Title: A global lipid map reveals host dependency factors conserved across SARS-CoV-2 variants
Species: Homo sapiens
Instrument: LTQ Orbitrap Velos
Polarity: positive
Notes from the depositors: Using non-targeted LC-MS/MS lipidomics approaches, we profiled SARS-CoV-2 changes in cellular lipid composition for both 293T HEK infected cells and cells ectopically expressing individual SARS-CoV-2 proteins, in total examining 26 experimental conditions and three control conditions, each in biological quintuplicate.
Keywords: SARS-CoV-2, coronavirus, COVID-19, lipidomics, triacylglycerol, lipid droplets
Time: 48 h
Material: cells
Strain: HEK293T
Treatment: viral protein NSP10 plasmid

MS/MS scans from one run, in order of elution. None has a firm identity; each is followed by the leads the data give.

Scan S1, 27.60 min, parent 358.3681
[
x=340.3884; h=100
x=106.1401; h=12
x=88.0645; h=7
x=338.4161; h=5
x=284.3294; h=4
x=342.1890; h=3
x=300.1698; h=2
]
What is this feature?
Tentative composition C22H48NO2+. Some main peaks are unassigned, so the spectrum may be mixed.

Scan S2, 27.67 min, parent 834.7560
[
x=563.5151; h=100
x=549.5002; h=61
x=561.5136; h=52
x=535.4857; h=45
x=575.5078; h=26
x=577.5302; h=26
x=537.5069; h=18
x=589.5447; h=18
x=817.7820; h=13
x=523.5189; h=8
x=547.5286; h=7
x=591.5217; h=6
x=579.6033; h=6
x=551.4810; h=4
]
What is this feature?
Tentative composition C52H100NO6+. This scan alone may not settle the call.

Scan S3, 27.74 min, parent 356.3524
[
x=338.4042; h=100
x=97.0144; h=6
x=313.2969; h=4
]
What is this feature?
Composition C22H46NO2+; not identified further. Some main peaks are unassigned, so the spectrum may be mixed.

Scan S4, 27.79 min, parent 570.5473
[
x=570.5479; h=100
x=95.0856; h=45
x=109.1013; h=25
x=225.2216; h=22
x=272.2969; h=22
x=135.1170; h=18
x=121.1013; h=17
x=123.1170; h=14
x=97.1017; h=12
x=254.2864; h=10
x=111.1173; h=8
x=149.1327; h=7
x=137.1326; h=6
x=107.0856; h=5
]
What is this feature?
Low-mass fragments fit 149.1327 C11H17+, 137.1326 C10H17+, 135.1170 C10H15+, 123.1170 C9H15+, 121.1013 C9H13+, 111.1173 C8H15+, 109.1013 C8H13+, 107.0856 C8H11+, 97.1017 C7H13+, 95.0856 C7H11+. Ranked ion formulas (unconfirmed): C35H72NO4+ (score 0.30, explains 78%).

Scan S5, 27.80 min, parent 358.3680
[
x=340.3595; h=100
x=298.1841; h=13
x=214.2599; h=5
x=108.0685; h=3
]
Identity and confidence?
Composition C22H48NO2+; not identified further.

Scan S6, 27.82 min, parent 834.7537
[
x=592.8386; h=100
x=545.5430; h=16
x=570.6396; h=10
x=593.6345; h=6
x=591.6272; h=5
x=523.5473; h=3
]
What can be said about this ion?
Tentative composition C52H100NO6+. This scan alone may not settle the call. Some main peaks are unassigned, so the spectrum may be mixed.

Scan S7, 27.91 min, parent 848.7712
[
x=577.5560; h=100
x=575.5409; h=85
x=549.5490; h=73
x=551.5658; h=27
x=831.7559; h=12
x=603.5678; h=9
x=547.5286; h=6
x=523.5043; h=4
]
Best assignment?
Tentative composition C53H102NO6+.
Peak assignments: 575.5409 C38H71O3+; 577.5560 C38H73O3+

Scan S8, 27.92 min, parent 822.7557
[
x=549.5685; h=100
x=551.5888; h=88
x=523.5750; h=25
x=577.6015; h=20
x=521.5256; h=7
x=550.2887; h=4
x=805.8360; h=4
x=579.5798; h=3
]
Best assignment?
Tentative composition C51H100NO6+. This scan alone may not settle the call.

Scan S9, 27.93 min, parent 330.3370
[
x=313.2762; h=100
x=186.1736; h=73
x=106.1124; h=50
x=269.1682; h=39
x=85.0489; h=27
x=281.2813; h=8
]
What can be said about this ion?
Tentative composition C20H44NO2+. Some main peaks are unassigned, so the spectrum may be mixed.

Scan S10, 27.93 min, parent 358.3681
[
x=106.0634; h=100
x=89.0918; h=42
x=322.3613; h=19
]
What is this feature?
Composition C22H48NO2+; not identified further.

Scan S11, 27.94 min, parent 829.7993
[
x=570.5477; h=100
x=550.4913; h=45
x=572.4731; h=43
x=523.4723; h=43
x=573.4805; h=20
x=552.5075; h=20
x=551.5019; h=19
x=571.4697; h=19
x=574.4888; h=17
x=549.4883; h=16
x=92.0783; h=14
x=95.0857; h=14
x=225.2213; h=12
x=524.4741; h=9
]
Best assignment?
Low-mass fragments fit 95.0857 C7H11+.

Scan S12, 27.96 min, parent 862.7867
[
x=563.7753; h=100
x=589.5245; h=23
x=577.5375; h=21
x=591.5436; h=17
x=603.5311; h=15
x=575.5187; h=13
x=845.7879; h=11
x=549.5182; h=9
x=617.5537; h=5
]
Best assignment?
Composition C54H104NO6+; not identified further. Some main peaks are unassigned, so the spectrum may be mixed.

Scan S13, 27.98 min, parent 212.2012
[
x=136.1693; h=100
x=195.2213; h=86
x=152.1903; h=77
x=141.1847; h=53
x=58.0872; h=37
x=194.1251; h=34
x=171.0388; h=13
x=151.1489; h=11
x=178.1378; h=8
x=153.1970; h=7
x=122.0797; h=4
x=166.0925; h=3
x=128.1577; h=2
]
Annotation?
Tentative composition C13H26NO+. This scan alone may not settle the call. Some main peaks are unassigned, so the spectrum may be mixed.

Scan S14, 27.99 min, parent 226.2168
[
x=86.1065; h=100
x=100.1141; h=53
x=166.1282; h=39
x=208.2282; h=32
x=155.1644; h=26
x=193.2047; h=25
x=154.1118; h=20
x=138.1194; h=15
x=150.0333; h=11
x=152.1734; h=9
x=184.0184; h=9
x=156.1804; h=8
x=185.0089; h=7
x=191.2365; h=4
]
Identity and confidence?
Tentative composition C14H28NO+. This scan alone may not settle the call. Some main peaks are unassigned, so the spectrum may be mixed.

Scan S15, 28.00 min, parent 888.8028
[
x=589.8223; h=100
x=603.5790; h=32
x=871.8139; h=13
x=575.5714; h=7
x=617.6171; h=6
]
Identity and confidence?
Tentative composition C56H106NO6+. Some main peaks are unassigned, so the spectrum may be mixed.
